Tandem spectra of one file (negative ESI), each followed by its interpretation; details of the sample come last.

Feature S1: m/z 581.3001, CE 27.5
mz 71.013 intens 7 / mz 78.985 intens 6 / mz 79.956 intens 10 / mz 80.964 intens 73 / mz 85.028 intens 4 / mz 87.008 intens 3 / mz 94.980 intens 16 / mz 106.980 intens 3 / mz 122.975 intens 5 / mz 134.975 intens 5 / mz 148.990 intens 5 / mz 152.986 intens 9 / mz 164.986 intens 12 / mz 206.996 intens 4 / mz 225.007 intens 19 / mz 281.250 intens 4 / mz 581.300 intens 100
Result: Ion formula probably C27H49O11S-. The call may need more than this one scan.

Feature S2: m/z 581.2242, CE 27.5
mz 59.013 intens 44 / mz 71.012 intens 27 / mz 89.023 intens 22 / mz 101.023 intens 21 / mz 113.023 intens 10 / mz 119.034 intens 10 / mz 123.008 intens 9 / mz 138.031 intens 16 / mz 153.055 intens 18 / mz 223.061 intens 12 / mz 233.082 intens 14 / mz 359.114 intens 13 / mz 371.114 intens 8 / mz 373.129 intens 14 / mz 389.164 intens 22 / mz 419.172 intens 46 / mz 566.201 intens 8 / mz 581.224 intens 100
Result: Mass differences fit C6H10O5 to 419.172. Low-mass fragments fit 138.031 C5H4N3O2-. No confident formula. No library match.

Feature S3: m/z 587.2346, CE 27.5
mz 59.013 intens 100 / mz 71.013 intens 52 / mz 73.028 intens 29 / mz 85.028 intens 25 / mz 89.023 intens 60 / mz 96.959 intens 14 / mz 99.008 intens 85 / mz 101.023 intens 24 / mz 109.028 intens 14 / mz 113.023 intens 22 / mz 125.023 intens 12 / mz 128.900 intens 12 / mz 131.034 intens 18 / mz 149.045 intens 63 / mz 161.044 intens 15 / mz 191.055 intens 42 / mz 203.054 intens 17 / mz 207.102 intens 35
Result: No confident formula. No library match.

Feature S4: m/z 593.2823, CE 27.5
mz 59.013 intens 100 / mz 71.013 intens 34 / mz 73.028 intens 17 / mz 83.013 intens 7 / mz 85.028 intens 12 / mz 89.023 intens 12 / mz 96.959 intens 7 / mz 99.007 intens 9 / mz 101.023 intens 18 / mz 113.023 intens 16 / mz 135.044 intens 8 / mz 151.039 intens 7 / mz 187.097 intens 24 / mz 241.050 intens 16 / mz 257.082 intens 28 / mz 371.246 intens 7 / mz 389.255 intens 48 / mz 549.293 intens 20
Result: Mass differences fit CO2 to 549.293. Ranked ion formulas (unconfirmed): C28H41N4O10-, score 0.12. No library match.

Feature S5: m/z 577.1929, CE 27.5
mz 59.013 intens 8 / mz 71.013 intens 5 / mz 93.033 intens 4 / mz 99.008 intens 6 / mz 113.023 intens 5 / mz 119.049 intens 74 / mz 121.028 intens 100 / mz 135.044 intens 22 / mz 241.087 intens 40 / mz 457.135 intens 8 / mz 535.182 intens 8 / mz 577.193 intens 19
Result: Fragment formulas: 535.182 C26H31O12-, 457.135 C20H25O12-, 241.087 C15H13O3-. Ion formula C28H33O13-; adduct and structure open.

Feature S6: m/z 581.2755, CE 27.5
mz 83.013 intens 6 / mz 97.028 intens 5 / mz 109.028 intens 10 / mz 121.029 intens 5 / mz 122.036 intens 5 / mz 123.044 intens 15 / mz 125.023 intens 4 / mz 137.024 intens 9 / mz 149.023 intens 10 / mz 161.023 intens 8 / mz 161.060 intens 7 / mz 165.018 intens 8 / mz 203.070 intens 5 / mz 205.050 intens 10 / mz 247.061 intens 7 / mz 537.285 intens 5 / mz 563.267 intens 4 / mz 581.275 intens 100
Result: Mass differences fit H2O to 563.267. Low-mass fragments fit 122.036 C5H4N3O-. Ranked ion formulas (unconfirmed): C27H42N4O8P-, score 0.14. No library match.

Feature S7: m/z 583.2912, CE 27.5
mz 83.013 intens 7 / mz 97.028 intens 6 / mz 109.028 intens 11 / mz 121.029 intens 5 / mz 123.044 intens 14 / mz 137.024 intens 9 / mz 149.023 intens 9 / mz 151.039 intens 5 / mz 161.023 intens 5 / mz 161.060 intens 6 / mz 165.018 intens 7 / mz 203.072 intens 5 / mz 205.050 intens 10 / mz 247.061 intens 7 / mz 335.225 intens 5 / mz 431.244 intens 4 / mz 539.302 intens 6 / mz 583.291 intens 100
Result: Mass differences fit CO2 to 539.302. No confident formula. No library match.

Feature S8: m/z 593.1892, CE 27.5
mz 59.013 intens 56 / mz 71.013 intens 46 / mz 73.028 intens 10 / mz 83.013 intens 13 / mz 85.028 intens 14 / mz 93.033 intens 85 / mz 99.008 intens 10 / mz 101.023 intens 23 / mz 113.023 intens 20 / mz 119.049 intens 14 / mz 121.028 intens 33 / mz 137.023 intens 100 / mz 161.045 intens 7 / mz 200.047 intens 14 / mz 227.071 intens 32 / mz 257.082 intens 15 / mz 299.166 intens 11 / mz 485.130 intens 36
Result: Ranked ion formulas (unconfirmed): C29H29N4O10-, score 0.12. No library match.

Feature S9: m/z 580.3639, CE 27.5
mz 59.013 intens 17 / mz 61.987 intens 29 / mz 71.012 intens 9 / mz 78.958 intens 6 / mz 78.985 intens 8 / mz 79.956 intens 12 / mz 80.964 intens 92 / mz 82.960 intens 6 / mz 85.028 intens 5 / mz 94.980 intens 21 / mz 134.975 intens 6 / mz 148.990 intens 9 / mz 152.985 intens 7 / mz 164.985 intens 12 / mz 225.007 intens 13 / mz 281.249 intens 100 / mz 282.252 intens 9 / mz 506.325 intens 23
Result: Ion formula probably C28H55NO9P-. The call may need more than this one scan.

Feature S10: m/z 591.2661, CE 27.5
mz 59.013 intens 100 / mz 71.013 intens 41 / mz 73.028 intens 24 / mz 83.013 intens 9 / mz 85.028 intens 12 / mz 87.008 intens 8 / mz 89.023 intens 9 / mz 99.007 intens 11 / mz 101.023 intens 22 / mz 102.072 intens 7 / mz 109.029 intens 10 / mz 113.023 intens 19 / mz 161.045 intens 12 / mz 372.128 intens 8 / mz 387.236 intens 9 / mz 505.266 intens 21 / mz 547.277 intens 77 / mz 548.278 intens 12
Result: Mass differences fit CO2 to 547.277, C3H2O3 to 505.266. Ion formula probably C27H43O14-. The call may need more than this one scan.

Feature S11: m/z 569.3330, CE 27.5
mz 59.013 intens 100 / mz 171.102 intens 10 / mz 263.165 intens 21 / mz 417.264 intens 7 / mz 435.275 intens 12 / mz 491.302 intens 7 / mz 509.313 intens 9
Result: Main product ions: 509.313 C28H45O8-, 435.275 C25H39O6-, 263.165 C16H23O3-. Ion formula C30H49O10-; adduct and structure open.

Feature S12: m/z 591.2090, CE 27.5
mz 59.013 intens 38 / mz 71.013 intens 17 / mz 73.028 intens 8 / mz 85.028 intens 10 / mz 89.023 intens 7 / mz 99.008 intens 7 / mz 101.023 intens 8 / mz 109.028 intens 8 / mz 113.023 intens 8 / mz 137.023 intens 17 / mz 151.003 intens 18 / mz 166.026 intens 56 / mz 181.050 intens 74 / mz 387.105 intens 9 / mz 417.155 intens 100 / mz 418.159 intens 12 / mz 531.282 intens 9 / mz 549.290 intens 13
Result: Low-mass fragments fit 166.026 C6H4N3O3-. Ranked ion formulas (unconfirmed): C22H35N6O11S-, score 0.09. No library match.

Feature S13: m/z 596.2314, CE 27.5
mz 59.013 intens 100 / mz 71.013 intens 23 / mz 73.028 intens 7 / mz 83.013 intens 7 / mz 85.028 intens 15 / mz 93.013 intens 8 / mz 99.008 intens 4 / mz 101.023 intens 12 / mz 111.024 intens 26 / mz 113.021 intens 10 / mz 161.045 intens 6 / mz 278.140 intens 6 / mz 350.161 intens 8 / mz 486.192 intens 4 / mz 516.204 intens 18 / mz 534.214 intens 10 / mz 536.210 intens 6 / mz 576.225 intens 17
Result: No confident formula. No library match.

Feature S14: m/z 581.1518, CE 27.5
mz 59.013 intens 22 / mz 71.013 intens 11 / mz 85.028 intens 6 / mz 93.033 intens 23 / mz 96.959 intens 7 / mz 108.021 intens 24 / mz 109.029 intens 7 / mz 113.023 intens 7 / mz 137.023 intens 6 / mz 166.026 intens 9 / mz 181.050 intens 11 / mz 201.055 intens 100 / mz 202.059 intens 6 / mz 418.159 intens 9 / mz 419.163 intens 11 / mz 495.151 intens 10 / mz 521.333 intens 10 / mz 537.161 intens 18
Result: Mass differences fit C3H2O3 to 495.151. Low-mass fragments fit 166.026 C6H4N3O3-, 108.021 C4H2N3O-. No confident formula. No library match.

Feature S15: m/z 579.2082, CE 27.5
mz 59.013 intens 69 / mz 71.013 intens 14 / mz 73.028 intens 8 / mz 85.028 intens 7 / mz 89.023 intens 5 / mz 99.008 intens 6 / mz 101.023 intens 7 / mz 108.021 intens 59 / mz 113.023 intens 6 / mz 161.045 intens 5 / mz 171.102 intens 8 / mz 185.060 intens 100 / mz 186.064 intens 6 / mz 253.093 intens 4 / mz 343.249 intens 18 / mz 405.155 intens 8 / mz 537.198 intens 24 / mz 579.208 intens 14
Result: Mass differences fit C2H2O to 537.198. Low-mass fragments fit 108.021 C4H2N3O-. No confident formula. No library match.

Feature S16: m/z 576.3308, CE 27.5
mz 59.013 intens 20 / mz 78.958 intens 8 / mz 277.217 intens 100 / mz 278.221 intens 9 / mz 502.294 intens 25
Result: Likely formula C26H48NO7P ([M+CH3COO]-, ion C28H51NO9P-). Likely class: Glycerophospholipids. (p = 0.85).

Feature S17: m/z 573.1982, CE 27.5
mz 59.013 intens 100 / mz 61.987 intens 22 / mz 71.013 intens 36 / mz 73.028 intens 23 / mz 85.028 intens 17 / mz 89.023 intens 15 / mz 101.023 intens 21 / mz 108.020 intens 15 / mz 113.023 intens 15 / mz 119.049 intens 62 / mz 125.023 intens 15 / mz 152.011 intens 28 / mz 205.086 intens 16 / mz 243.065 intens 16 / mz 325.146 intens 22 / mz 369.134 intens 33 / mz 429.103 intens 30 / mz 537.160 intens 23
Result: Ion formula C29H33O12-; adduct and structure open.

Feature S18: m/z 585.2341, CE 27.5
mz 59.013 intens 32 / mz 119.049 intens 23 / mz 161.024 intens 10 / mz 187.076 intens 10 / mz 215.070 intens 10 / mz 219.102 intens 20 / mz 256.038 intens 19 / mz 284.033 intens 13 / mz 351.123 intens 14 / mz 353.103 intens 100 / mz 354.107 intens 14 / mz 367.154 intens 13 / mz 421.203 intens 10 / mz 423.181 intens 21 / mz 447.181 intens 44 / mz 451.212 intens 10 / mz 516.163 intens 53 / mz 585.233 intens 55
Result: Main product ions: 447.181 C27H27O6-, 423.181 C25H27O6-, 353.103 C20H17O6-. Likely formula C31H38O11 ([M-H]-, ion C31H37O11-). (p = 0.78).

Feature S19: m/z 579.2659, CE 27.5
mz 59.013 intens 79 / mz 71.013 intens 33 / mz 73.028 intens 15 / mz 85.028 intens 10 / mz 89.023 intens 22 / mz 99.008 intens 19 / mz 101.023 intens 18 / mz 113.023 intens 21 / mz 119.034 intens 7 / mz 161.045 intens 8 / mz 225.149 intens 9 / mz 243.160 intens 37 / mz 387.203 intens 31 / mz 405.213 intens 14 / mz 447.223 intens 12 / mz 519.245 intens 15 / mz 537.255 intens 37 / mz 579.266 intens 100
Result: Mass differences fit C2H2O to 537.255, C2H4O2 to 519.245. No confident formula. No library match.

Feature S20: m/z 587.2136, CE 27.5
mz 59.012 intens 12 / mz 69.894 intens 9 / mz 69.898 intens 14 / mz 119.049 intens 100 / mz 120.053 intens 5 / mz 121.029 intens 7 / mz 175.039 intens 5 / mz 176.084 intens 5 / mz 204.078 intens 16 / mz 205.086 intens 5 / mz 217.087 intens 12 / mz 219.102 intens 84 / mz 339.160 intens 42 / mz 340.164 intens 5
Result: Ion formula probably C30H35O12-.

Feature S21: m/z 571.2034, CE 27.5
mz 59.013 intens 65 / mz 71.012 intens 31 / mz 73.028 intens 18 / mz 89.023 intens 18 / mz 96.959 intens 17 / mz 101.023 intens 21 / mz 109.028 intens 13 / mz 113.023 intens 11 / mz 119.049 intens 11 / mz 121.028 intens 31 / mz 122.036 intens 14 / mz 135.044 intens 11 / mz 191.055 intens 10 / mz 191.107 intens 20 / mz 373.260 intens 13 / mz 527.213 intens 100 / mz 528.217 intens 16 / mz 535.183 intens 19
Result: Mass differences fit 2 H2O to 535.183. Low-mass fragments fit 122.036 C5H4N3O-. No confident formula. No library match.

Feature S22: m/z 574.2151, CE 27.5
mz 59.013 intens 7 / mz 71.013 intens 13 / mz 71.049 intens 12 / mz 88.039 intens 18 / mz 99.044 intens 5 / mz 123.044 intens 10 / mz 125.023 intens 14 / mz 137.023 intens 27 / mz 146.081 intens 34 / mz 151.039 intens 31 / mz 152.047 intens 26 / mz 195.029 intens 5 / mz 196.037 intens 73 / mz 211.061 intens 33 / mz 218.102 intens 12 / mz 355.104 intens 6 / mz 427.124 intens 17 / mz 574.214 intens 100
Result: Low-mass fragments fit 152.047 C6H6N3O2-. Ranked ion formulas (unconfirmed): C26H32N5O10-, score 0.09. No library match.

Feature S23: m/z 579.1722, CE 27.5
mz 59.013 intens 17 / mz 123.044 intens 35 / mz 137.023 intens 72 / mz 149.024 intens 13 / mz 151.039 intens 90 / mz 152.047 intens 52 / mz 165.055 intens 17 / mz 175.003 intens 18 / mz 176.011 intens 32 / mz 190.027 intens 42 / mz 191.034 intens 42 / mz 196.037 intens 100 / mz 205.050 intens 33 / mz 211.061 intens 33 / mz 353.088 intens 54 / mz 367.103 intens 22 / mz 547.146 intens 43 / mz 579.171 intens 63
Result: Low-mass fragments fit 152.047 C6H6N3O2-. No confident formula. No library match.

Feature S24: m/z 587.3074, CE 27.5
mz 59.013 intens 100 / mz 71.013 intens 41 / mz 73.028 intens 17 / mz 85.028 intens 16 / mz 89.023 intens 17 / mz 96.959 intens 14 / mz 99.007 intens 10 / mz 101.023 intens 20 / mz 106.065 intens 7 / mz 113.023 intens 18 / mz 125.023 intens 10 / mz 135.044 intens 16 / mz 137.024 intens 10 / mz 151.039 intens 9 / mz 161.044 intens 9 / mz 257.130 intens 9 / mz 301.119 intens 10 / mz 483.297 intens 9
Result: Ion formula probably C29H47O12-. The call may need more than this one scan.

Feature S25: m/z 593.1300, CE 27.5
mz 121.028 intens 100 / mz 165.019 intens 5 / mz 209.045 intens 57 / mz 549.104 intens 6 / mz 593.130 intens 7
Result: Assigned ions: 549.104 C28H21O12-, 209.045 C10H9O5-. Likely formula C30H26O13 ([M-H]-, ion C30H25O13-).

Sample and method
Study organism: Artocarpus heterophyllus
Instrument: Q Exactive
Title: Reference metabolome of Artocarpus heterophyllus, several tissues, redundant spectra removed
